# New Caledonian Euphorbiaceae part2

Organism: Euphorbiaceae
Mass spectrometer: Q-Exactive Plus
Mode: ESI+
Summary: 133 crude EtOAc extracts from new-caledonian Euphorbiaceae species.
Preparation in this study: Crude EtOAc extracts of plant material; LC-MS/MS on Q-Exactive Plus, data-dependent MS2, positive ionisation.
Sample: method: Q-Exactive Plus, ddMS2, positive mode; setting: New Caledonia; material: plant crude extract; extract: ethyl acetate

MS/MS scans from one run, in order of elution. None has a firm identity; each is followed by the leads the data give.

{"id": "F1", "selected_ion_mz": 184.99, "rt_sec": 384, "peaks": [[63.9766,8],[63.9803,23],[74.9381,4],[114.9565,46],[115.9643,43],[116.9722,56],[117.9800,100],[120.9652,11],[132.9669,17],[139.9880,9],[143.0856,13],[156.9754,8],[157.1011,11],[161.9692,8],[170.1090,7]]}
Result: Likely inorganic or metal-containing ion. Confidence 0.80.

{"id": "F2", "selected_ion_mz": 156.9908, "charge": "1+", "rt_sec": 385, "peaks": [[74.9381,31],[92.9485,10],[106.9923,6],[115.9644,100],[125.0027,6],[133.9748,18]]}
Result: Likely inorganic or metal-containing ion. Confidence 0.80.

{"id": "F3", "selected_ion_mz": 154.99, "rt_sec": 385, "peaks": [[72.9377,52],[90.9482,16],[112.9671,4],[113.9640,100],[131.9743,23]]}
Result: Likely inorganic or metal-containing ion. Confidence 0.80.

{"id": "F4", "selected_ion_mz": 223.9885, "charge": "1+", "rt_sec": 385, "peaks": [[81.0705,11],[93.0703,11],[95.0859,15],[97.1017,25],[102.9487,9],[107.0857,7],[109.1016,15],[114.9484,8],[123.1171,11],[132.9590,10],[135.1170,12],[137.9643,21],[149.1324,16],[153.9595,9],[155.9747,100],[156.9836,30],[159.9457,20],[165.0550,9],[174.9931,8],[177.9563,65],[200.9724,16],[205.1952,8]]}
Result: Likely inorganic or metal-containing ion. Confidence 0.80.

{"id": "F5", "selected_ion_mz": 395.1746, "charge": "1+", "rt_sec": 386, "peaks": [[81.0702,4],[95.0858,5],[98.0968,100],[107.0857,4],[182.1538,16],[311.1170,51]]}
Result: Fragments with one fitting formula: 98.0968 C6H12N+.

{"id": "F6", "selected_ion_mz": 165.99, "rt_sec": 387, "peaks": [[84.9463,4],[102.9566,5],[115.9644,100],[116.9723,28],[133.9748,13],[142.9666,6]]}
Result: Likely inorganic or metal-containing ion. Confidence 0.80.

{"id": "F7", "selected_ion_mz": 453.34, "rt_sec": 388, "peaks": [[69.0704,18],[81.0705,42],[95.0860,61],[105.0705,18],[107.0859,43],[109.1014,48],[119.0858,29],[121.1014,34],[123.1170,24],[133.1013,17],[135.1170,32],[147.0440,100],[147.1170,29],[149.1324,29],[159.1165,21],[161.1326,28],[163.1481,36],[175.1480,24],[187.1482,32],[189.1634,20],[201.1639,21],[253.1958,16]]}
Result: Fragments with one fitting formula: 163.1481 C12H19+, 161.1326 C12H17+, 149.1324 C11H17+, 147.1170 C11H15+, 135.1170 C10H15+, 133.1013 C10H13+, 123.1170 C9H15+, 119.0858 C9H11+, 109.1014 C8H13+, 107.0859 C8H11+, 105.0705 C8H9+, 95.0860 C7H11+, 81.0705 C6H9+, 69.0704 C5H9+.

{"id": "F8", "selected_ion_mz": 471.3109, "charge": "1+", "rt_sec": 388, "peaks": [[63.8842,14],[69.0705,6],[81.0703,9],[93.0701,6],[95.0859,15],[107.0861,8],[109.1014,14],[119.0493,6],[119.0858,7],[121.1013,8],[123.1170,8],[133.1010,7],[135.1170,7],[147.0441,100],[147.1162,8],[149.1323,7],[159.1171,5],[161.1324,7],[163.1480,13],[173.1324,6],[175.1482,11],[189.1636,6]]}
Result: Fragments with one fitting formula: 173.1324 C13H17+, 163.1480 C12H19+, 161.1324 C12H17+, 159.1171 C12H15+, 149.1323 C11H17+, 135.1170 C10H15+, 133.1010 C10H13+, 123.1170 C9H15+, 119.0858 C9H11+, 109.1014 C8H13+, 107.0861 C8H11+, 95.0859 C7H11+, 93.0701 C7H9+, 81.0703 C6H9+, 69.0705 C5H9+.

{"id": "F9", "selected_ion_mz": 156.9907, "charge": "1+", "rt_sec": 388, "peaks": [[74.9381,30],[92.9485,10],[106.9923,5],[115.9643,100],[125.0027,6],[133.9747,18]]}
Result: Likely inorganic or metal-containing ion. Confidence 0.80.

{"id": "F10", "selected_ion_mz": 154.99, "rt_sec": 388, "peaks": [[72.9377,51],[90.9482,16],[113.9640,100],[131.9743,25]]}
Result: Likely inorganic or metal-containing ion. Confidence 0.80.

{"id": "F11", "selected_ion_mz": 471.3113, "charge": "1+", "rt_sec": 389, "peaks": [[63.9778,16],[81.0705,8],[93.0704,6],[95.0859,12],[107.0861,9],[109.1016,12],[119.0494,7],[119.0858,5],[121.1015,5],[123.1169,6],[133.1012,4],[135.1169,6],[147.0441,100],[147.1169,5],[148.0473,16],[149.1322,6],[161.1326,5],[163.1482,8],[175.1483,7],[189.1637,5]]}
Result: Fragments with one fitting formula: 163.1482 C12H19+, 161.1326 C12H17+, 149.1322 C11H17+, 135.1169 C10H15+, 123.1169 C9H15+, 119.0858 C9H11+, 109.1016 C8H13+, 107.0861 C8H11+, 95.0859 C7H11+, 93.0704 C7H9+, 81.0705 C6H9+.

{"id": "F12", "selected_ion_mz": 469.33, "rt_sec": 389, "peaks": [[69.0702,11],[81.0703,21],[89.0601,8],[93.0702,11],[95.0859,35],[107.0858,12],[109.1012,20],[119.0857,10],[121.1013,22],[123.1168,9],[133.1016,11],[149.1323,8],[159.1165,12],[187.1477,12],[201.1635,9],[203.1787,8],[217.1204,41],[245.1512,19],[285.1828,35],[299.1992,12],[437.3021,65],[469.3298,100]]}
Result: Fragments with one fitting formula: 149.1323 C11H17+, 133.1016 C10H13+, 123.1168 C9H15+, 119.0857 C9H11+, 109.1012 C8H13+, 107.0858 C8H11+, 95.0859 C7H11+, 93.0702 C7H9+, 89.0601 C4H9O2+, 81.0703 C6H9+, 69.0702 C5H9+.

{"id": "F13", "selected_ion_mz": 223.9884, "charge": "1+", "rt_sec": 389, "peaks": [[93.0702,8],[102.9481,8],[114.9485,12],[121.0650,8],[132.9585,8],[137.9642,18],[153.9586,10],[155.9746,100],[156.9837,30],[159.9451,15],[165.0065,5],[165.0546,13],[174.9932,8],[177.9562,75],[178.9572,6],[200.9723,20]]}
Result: Likely inorganic or metal-containing ion. Confidence 0.80.

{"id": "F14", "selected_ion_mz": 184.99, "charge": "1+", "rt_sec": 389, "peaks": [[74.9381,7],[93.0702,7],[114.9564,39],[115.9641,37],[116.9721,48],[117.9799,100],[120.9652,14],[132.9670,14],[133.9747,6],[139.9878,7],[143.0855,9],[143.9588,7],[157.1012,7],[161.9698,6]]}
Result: Likely inorganic or metal-containing ion. Confidence 0.80.

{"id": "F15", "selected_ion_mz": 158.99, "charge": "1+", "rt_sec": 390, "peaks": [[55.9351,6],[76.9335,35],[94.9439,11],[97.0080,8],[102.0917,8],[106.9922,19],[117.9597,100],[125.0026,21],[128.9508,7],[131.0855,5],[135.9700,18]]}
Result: Likely inorganic or metal-containing ion. Confidence 0.80.
